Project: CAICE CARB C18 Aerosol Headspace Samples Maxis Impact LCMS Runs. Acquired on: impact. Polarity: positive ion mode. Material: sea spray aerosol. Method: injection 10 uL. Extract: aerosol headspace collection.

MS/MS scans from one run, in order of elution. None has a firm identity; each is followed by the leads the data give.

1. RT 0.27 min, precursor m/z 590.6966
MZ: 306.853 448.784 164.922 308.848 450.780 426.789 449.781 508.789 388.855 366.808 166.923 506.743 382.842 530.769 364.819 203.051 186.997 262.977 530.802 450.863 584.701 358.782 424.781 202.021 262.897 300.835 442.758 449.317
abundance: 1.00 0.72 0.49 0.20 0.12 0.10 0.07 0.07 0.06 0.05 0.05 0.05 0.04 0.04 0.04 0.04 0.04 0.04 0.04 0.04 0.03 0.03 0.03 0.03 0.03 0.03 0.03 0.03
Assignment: Likely inorganic or metal-containing ion.

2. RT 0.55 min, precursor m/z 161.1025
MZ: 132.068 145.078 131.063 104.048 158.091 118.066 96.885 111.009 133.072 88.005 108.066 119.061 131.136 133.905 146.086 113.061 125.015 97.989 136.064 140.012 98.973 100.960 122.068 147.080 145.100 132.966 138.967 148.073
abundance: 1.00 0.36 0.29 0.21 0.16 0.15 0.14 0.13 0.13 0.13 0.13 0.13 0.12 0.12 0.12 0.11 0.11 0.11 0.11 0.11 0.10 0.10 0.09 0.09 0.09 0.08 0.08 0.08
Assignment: No formula scored well. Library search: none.

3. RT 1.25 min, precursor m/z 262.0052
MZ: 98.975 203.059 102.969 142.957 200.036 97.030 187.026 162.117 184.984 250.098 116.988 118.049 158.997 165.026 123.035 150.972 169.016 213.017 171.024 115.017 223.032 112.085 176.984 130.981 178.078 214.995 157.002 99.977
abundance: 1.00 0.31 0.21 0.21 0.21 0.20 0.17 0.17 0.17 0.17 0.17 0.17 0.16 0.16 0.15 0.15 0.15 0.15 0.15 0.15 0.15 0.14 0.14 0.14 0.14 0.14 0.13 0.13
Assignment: No formula scored well. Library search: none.

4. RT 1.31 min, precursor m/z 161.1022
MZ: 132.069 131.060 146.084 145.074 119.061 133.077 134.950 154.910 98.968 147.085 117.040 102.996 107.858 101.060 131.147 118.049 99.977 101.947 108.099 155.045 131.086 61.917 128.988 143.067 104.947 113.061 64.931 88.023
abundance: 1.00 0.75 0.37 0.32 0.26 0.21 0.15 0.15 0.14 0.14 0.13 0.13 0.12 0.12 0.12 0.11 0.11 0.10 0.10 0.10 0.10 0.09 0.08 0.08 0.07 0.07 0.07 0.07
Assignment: By mass alone: 118.049 C4H8NO3+. No formula scored well. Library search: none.

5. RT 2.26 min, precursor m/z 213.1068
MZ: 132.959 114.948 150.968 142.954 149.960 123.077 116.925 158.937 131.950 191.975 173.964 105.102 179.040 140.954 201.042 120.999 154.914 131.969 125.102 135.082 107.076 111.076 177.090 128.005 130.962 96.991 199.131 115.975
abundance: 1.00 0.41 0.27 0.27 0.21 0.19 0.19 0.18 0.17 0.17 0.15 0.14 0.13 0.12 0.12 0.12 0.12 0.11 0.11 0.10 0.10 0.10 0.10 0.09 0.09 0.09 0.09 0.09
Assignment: By mass alone: 105.102 C4H13N2O+. No formula scored well. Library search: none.

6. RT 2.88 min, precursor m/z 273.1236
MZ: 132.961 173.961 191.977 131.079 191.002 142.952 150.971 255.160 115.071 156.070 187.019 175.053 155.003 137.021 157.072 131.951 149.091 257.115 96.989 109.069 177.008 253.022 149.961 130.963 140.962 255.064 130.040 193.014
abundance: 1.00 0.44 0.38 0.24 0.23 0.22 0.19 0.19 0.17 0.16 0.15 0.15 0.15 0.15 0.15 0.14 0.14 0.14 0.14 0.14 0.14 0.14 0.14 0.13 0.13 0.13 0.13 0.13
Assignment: No formula scored well. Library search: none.

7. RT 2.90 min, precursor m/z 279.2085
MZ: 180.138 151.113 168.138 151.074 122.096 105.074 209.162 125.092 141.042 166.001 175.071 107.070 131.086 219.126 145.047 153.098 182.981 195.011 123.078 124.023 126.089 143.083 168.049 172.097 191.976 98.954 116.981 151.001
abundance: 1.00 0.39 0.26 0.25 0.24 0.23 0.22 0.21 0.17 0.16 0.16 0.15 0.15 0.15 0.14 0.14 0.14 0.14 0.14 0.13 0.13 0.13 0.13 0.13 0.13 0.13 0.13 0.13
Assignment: By mass alone: 151.113 C10H15O+. No formula scored well. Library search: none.

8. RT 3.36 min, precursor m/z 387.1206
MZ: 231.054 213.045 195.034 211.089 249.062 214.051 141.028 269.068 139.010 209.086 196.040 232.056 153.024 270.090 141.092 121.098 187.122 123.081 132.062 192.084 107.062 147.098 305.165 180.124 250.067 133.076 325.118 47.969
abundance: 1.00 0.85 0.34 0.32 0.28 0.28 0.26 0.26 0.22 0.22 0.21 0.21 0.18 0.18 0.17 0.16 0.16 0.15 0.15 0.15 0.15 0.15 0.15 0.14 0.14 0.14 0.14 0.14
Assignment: Mass differences fit C6H8O6 to 211.089. By mass alone: 141.028 C5H5N2O3+. Formula candidates: C16H23N2O7S+ 0.12. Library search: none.

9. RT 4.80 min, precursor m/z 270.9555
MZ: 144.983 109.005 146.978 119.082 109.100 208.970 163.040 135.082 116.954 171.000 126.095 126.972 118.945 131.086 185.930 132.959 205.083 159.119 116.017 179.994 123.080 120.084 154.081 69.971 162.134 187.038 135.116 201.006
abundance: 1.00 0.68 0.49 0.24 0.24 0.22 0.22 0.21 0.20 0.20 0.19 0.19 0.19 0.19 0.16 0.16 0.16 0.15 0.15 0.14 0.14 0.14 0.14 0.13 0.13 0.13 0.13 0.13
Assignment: No formula scored well. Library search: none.

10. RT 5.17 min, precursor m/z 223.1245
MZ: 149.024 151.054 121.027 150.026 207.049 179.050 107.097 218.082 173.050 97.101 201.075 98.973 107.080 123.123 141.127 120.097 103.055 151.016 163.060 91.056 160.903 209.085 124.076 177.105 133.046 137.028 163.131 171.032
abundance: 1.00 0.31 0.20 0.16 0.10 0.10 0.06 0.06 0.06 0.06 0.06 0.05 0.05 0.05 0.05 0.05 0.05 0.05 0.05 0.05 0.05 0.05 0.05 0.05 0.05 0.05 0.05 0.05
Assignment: By mass alone: 97.101 C7H13+. No formula scored well. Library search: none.

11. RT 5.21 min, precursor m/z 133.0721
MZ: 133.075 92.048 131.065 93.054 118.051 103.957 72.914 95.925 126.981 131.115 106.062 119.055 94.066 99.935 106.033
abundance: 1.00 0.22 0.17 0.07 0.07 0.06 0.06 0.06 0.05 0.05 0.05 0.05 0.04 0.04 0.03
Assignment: Mass differences fit HCN to 106.062. No formula scored well. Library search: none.

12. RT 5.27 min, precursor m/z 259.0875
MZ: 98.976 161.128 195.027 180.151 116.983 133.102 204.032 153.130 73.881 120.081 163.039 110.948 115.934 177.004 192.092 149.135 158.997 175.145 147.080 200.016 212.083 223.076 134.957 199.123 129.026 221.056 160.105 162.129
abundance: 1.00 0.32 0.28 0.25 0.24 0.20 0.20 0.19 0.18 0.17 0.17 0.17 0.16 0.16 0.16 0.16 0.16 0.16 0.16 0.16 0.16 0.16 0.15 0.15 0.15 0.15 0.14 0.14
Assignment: Mass differences fit C3H9N to 200.016. No formula scored well. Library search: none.

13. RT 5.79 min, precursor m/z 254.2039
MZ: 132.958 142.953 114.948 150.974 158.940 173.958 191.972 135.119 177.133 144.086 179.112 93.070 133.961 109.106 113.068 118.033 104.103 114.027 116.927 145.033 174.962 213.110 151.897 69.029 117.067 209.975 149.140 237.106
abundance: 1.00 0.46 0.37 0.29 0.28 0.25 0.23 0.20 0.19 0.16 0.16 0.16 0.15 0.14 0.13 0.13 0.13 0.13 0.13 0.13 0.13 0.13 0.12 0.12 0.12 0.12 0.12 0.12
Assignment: By mass alone: 149.140 C5H17N4O+. No formula scored well. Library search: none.

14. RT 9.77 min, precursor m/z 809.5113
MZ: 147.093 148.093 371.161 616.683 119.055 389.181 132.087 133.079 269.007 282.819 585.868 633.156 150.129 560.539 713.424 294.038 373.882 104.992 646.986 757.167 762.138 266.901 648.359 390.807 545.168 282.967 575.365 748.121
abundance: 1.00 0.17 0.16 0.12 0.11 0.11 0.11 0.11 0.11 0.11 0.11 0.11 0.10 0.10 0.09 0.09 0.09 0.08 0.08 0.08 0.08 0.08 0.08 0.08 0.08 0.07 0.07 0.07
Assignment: By mass alone: 150.129 C10H16N+. No formula scored well. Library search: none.

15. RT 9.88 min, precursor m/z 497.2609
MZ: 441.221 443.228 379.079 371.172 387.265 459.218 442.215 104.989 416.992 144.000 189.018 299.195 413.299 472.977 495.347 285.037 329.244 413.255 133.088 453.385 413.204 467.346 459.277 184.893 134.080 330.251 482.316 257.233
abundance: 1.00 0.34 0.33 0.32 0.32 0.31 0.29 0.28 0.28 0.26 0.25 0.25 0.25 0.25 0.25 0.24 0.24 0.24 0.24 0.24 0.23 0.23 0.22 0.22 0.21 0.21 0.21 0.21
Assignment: Mass differences fit 3 H2O to 443.228. By mass alone: 134.080 C5H12NO3+. No formula scored well. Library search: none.

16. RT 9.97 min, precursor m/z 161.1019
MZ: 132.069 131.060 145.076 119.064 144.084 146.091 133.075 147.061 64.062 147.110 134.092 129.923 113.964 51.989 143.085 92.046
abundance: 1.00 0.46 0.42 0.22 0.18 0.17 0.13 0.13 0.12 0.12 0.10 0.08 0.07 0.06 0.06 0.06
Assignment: Mass differences fit HCN to 134.092. By mass alone: 146.091 C5H12N3O2+. No formula scored well. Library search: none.

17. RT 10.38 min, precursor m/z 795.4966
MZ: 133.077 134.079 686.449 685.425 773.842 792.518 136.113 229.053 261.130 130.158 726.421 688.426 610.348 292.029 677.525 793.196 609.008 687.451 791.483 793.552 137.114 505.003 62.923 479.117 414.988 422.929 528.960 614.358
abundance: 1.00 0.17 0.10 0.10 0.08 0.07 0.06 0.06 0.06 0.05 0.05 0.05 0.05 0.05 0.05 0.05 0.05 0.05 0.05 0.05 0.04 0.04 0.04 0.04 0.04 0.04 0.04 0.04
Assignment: By mass alone: 136.113 C9H14N+, 130.158 C8H20N+. No formula scored well. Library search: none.
